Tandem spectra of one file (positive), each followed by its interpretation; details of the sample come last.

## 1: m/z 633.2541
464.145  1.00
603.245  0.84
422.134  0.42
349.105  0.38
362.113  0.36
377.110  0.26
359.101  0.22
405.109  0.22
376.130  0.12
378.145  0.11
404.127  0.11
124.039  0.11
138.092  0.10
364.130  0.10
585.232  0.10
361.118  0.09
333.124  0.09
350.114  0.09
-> Mass differences fit CH2O to 603.245. By mass alone: 138.092 C8H12NO+, 124.039 C6H6NO2+. Collision energy 27.5.

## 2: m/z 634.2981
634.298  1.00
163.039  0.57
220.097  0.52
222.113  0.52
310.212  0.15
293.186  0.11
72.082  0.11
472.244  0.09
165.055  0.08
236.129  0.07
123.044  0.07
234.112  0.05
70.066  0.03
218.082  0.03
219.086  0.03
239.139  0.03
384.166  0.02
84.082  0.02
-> [M+H]+ of C31H43N3O11; a weak lead is O=C(C=Cc1ccc(O)c(OC2OC(CO)C(O)C(O)C2O)c1)NCCCNCCCCNC(=O)CCc1ccc(O)c(O)c1 or something close to it. (p = 0.50). Collision energy 27.5.
Peak assignments: 634.298 precursor; 472.244 C25H34N3O6+; 310.212 C16H28N3O3+; 293.186 C16H25N2O3+; 239.139 C12H19N2O3+; 236.129 C13H18NO3+; 234.112 C13H16NO3+; 222.113 C12H16NO3+; 220.097 C12H14NO3+; 219.086 C9H15O6+; 218.082 C12H12NO3+; 165.055 C9H9O3+; 163.039 C9H7O3+; 123.044 C7H7O2+; 72.082 C4H10N+; 70.066 C4H8N+
Candidates for C31H43N3O11 [M+H]+, with the chance of each: O=C(C=Cc1ccc(OC2OC(CO)C(O)C(O)C2O)c(O)c1)NCCCNCCCCNC(=O)CCc1ccc(O)c(O)c1: 0.08; O=C(C=Cc1ccc(O)c(OC2OC(CO)C(O)C(O)C2O)c1)NCCCNCCCCNC(=O)CCc1ccc(O)c(O)c1: 0.07; O=C(C=Cc1ccc(O)c(O)c1)NCCCNCCCCNC(=O)CCc1ccc(OC2OC(CO)C(O)C(O)C2O)c(O)c1: 0.06; other: 0.79

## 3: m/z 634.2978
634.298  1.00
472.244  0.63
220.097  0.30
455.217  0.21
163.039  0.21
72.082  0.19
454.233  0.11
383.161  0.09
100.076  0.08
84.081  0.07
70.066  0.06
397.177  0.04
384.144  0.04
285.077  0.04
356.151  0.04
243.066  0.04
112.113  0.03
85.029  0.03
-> C31H44N3O11+; most likely C31H43N3O11 as [M+H]+. No structure assigned. (p = 0.83). Collision energy 27.5.
Peak assignments: 634.298 precursor; 472.244 C25H34N3O6+; 455.217 C25H31N2O6+; 454.233 C25H32N3O5+; 397.177 C22H25N2O5+; 384.144 C21H22NO6+; 383.161 C21H23N2O5+; 356.151 C20H22NO5+; 285.077 C16H13O5+; 243.066 C14H11O4+; 220.097 C12H14NO3+; 163.039 C9H7O3+; 112.113 C7H14N+; 100.076 C5H10NO+; 85.029 C4H5O2+; 84.081 C5H10N+; 72.082 C4H10N+; 70.066 C4H8N+
Candidates for C31H43N3O11 [M+H]+, with the chance of each: O=C(C=Cc1ccc(OC2OC(CO)C(O)C(O)C2O)c(O)c1)NCCCNCCCCNC(=O)CCc1ccc(O)c(O)c1: 0.29; O=C(C=Cc1ccc(O)c(OC2OC(CO)C(O)C(O)C2O)c1)NCCCNCCCCNC(=O)CCc1ccc(O)c(O)c1: 0.15; O=C(C=Cc1ccc(O)c(O)c1)NCCCNCCCCNC(=O)CCc1ccc(OC2OC(CO)C(O)C(O)C2O)c(O)c1: 0.08; other: 0.48

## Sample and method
Study organism: Selaginella moellendorffii
Acquired on: Q Exactive
Title: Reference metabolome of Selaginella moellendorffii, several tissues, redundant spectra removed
